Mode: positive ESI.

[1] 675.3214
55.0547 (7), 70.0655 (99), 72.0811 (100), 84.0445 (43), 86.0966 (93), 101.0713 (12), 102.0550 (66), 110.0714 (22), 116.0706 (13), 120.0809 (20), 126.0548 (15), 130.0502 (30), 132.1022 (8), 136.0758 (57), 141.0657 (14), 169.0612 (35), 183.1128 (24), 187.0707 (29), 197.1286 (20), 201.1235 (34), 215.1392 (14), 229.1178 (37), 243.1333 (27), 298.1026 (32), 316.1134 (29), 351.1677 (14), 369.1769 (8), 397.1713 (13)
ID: Fragments with one fitting formula: 141.0657 C6H9N2O2+, 136.0758 C8H10NO+, 132.1022 C6H14NO2+, 130.0502 C5H8NO3+, 116.0706 C5H10NO2+, 102.0550 C4H8NO2+, 101.0713 C4H9N2O+, 86.0966 C5H12N+, 84.0445 C4H6NO+, 72.0811 C4H10N+, 70.0655 C4H8N+, 55.0547 C4H7+. Often a marker: 136.0758 (tyrosine immonium), 86.0966 (leucine or isoleucine immonium), 84.0445 (glutamate or glutamine fragment); isomers are possible. tR 131 s.

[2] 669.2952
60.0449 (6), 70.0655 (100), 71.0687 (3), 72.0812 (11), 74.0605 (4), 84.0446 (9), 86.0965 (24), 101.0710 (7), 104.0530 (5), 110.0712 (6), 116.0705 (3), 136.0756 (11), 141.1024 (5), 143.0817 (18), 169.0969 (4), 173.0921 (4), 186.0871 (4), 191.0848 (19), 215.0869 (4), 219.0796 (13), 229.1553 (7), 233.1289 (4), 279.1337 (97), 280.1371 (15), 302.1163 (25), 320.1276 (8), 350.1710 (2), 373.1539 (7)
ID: Fragments with one fitting formula: 110.0712 C5H8N3+, 101.0710 C4H9N2O+, 86.0965 C5H12N+, 84.0446 C4H6NO+, 72.0812 C4H10N+, 70.0655 C4H8N+, 60.0449 C2H6NO+. Often a marker: 86.0965 (leucine or isoleucine immonium), 70.0655 (proline immonium); isomers are possible. tR 124 s.

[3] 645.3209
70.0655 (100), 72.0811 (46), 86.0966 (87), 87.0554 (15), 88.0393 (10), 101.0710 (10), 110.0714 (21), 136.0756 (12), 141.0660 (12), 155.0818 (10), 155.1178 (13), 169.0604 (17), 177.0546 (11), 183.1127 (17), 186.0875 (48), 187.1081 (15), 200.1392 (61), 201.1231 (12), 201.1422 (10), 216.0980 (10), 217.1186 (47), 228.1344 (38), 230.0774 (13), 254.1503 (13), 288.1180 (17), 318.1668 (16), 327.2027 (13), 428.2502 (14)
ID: Fragments with one fitting formula: 169.0604 C7H9N2O3+, 141.0660 C6H9N2O2+, 101.0710 C4H9N2O+, 88.0393 C3H6NO2+, 87.0554 C3H7N2O+, 86.0966 C5H12N+, 72.0811 C4H10N+, 70.0655 C4H8N+. Often a marker: 86.0966 (leucine or isoleucine immonium), 70.0655 (proline immonium); isomers are possible. tR 114 s.

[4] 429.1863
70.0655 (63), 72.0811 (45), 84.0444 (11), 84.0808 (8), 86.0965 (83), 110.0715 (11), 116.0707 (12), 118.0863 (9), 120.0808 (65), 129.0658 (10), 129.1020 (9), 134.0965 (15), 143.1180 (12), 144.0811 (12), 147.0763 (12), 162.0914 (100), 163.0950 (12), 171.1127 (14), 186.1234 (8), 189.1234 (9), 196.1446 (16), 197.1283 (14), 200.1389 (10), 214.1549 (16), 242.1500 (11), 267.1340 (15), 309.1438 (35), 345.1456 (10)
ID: Mass differences fit C6H10O5 to 267.1340. Fragments with one fitting formula: 147.0763 C5H11N2O3+, 144.0811 C10H10N+, 143.1180 C7H15N2O+, 134.0965 C9H12N+, 129.0658 C5H9N2O2+, 118.0863 C5H12NO2+, 116.0707 C5H10NO2+, 86.0965 C5H12N+, 84.0808 C5H10N+, 84.0444 C4H6NO+, 72.0811 C4H10N+, 70.0655 C4H8N+. Often a marker: 86.0965 (leucine or isoleucine immonium), 70.0655 (proline immonium); isomers are possible. tR 115 s.

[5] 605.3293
70.0655 (100, C4H8N+), 72.0811 (41, C4H10N+), 74.0604 (8, C3H8NO+), 84.0446 (13, C4H6NO+), 84.0810 (10, C5H10N+), 86.0965 (92, C5H12N+), 102.0551 (13, C4H8NO2+), 110.0712 (9, C5H8N3+), 116.0711 (12, C5H10NO2+), 120.0808 (28), 136.0757 (20, C8H10NO+), 143.1178 (8, C7H15N2O+), 150.0916 (19, C9H12NO+), 180.1025 (13, C10H14NO2+), 183.1125 (9, C9H15N2O2+), 200.1398 (11, C9H18N3O2+), 201.1229 (14, C9H17N2O3+), 206.1176 (45, C12H16NO2+), 215.1393 (80, C10H19N2O3+), 216.1421 (10), 217.0813 (12, C8H13N2O5+), 217.1167 (16), 229.1183 (14), 243.1338 (8, C11H19N2O4+), 245.0737 (19, C4H13N4O8+), 262.1190 (9, C13H16N3O3+), 275.1754 (8, C16H23N2O2+), 520.2817 (10)
ID: Ion C29H45N6O8+, likely [M+H]+ of C29H44N6O8; structure open. This scan alone may not settle the call. Confidence 0.83. tR 132 s.

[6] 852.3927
70.0655 (57, C4H8N+), 72.0810 (9, C4H10N+), 84.0445 (5, C4H6NO+), 86.0966 (48, C5H12N+), 87.0554 (14, C3H7N2O+), 101.0715 (7, C4H9N2O+), 111.9238 (6), 116.0702 (7, C5H10NO2+), 120.0808 (100), 136.0757 (12, C8H10NO+), 138.0548 (7, C7H8NO2+), 154.1752 (6), 173.1285 (29, C8H17N2O2+), 186.1230 (7, C8H16N3O2+), 201.1229 (25, C9H17N2O3+), 223.1057 (6), 453.2087 (8), 531.7258 (7)
ID: Tentative composition C45H54N7O10+. Confidence 0.55. tR 133 s.

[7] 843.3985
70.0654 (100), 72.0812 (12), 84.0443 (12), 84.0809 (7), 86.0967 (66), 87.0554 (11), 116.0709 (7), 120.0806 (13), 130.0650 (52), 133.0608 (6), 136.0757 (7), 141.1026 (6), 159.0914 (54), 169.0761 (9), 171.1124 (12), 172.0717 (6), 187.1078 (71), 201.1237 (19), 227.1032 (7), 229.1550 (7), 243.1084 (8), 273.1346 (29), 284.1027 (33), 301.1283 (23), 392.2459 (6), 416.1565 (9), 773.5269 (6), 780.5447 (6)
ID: Fragments with one fitting formula: 159.0914 C10H11N2+, 141.1026 C7H13N2O+, 130.0650 C9H8N+, 116.0709 C5H10NO2+, 87.0554 C3H7N2O+, 86.0967 C5H12N+, 84.0809 C5H10N+, 84.0443 C4H6NO+, 72.0812 C4H10N+, 70.0654 C4H8N+. Often a marker: 159.0914 (tryptophan immonium), 130.0650 (indole methylene), 86.0967 (leucine or isoleucine immonium); isomers are possible. tR 158 s.

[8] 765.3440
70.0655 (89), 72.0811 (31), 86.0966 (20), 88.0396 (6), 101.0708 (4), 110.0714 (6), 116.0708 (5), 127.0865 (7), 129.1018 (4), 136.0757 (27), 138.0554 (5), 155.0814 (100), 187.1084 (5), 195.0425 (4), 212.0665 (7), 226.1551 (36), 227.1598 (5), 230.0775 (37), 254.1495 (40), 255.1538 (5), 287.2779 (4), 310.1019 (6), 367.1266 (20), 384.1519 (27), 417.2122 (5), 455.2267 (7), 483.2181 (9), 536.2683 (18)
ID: Fragments with one fitting formula: 116.0708 C5H10NO2+, 88.0396 C3H6NO2+, 86.0966 C5H12N+, 72.0811 C4H10N+, 70.0655 C4H8N+. Often a marker: 86.0966 (leucine or isoleucine immonium), 70.0655 (proline immonium); isomers are possible. tR 108 s.

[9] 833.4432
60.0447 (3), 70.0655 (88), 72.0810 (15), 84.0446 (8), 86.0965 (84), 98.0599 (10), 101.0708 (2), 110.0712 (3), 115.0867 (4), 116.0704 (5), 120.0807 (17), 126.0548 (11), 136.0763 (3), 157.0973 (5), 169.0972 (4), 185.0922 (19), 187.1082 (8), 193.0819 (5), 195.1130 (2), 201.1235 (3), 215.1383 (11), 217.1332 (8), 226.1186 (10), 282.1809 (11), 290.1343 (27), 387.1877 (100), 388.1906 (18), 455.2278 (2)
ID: Fragments with one fitting formula: 86.0965 C5H12N+, 84.0446 C4H6NO+, 72.0810 C4H10N+, 70.0655 C4H8N+. Often a marker: 86.0965 (leucine or isoleucine immonium), 70.0655 (proline immonium); isomers are possible. tR 157 s.

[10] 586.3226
70.0655 (68, C4H8N+), 72.0811 (10, C4H10N+), 74.0602 (8, C3H8NO+), 84.0446 (7, C4H6NO+), 84.0810 (6, C5H10N+), 86.0965 (39, C5H12N+), 110.0713 (29, C5H8N3+), 111.0749 (5), 116.0706 (7, C5H10NO2+), 129.1022 (22, C6H13N2O+), 141.0659 (5, C6H9N2O2+), 157.1338 (40, C8H17N2O+), 171.0766 (6, C7H11N2O3+), 185.1287 (25, C9H17N2O2+), 187.1078 (100, C8H15N2O3+), 213.1224 (9), 215.1395 (7, C10H19N2O3+), 216.0985 (11), 217.1186 (7), 223.1556 (9, C11H19N4O+), 230.1385 (10, C11H20NO4+), 251.1503 (8), 267.0971 (9, C12H15N2O5+), 268.1657 (14, C13H22N3O3+), 301.1513 (10, C12H21N4O5+), 309.1802 (7, C16H25N2O4+), 382.2072 (10), 400.2189 (8, C17H30N5O6+ (loss of C8H14N2O3))
ID: Ion C25H44N7O9+, likely [M+H]+ of C25H43N7O9; structure open. Confidence 0.88. tR 100 s.

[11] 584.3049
70.0655 (16, C4H8N+), 72.0811 (4), 86.0965 (23, C5H12N+), 98.0600 (6, C5H8NO+), 110.0714 (100, C5H8N3+), 111.0748 (3), 126.0553 (5, C6H8NO2+), 136.0760 (4, C8H10NO+), 138.0659 (8, C6H8N3O+), 178.1340 (18, C10H16N3+), 194.1173 (4, C11H16NO2+), 201.1234 (4), 206.1290 (5, C11H16N3O+), 213.1236 (10, C10H17N2O3+), 223.1555 (47, C11H19N4O+), 224.1590 (5), 230.1389 (9), 251.1501 (40), 252.1531 (4), 291.1695 (6, C16H23N2O3+), 309.1802 (8, C16H25N2O4+), 310.1756 (5, C15H24N3O4+), 348.1674 (11, C16H22N5O4+), 366.1798 (7), 479.2614 (4, C22H35N6O6+ (loss of C3H7NO3)), 531.2825 (3), 549.2908 (4), 584.3041 (12, C25H42N7O9+ precursor)
ID: Tentative composition C25H42N7O9+. Confidence 0.65. tR 102 s.

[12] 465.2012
70.0655 (23, C4H8N+), 72.0810 (13, C4H10N+), 84.0445 (4, C4H6NO+), 84.0810 (3, C5H10N+), 86.0965 (50, C5H12N+), 87.0998 (3), 104.0528 (4), 110.0714 (9), 116.0706 (8, C5H10NO2+), 120.0808 (33), 121.0841 (3), 132.1021 (5, C6H14NO2+), 136.0757 (37, C8H10NO+), 140.0684 (3, C5H11NNaO2+), 143.1177 (7, C7H15N2O+), 150.0584 (3), 156.0771 (7), 159.0917 (3, C10H11N2+), 173.1283 (4, C8H17N2O2+), 177.1022 (3, C10H13N2O+), 187.1073 (5, C8H15N2O3+), 201.1236 (3, C9H17N2O3+), 207.1125 (3, C11H15N2O2+), 295.1652 (6), 352.2201 (7), 359.1284 (3, C23H19O4+ (loss of CH11N2NaO2)), 366.2364 (5), 465.1996 (100, C24H30N2NaO6+ precursor)
ID: Tentative composition C24H30N2NaO6+. Another ion of the same compound would help confirm this. Confidence 0.66. tR 160 s.

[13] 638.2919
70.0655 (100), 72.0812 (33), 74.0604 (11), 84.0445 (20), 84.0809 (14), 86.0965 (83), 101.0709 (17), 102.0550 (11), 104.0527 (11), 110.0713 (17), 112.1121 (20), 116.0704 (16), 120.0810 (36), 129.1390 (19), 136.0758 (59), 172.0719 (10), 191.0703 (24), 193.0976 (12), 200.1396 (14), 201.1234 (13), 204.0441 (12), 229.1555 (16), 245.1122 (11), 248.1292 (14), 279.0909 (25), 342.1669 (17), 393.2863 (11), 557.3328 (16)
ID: Fragments with one fitting formula: 136.0758 C8H10NO+, 129.1390 C7H17N2+, 116.0704 C5H10NO2+, 112.1121 C7H14N+, 102.0550 C4H8NO2+, 101.0709 C4H9N2O+, 86.0965 C5H12N+, 84.0809 C5H10N+, 84.0445 C4H6NO+, 74.0604 C3H8NO+, 72.0812 C4H10N+, 70.0655 C4H8N+. Often a marker: 136.0758 (tyrosine immonium), 86.0965 (leucine or isoleucine immonium), 84.0445 (glutamate or glutamine fragment); isomers are possible. tR 124 s.

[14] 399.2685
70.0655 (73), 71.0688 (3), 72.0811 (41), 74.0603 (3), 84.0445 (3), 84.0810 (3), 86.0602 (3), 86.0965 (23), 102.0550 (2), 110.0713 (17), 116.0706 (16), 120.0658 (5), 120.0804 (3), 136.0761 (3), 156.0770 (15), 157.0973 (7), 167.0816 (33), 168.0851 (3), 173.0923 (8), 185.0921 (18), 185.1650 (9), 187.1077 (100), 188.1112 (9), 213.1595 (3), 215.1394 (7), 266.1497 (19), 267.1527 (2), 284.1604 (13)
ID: Fragments with one fitting formula: 157.0973 C7H13N2O2+, 116.0706 C5H10NO2+, 86.0965 C5H12N+, 72.0811 C4H10N+, 70.0655 C4H8N+. Often a marker: 86.0965 (leucine or isoleucine immonium), 70.0655 (proline immonium); isomers are possible. tR 100 s.

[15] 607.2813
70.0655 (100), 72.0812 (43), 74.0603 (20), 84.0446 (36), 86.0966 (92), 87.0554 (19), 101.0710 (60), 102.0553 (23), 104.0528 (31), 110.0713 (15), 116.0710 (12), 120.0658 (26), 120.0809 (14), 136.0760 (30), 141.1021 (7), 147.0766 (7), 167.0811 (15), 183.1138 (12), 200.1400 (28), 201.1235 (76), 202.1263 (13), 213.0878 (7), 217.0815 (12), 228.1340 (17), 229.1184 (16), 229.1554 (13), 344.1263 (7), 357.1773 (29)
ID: Fragments with one fitting formula: 136.0760 C8H10NO+, 116.0710 C5H10NO2+, 102.0553 C4H8NO2+, 101.0710 C4H9N2O+, 87.0554 C3H7N2O+, 86.0966 C5H12N+, 84.0446 C4H6NO+, 74.0603 C3H8NO+, 72.0812 C4H10N+, 70.0655 C4H8N+. Often a marker: 136.0760 (tyrosine immonium), 86.0966 (leucine or isoleucine immonium), 84.0446 (glutamate or glutamine fragment); isomers are possible. Tentative formulas, best first: C25H43N4O13+ 0.16. tR 111 s.

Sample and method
Source: Mus musculus
MS platform: Q Exactive
Study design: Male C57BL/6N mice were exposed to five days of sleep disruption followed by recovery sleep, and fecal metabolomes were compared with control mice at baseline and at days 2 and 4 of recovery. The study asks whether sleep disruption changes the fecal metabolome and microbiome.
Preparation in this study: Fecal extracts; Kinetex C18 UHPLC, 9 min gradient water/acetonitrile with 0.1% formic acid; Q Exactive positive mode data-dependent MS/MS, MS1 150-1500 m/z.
Strain: C57BL/6N
Material: feces
Method: C18 UHPLC, Q Exactive, positive mode
Data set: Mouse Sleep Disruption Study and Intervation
Keywords: Sleep Disruption
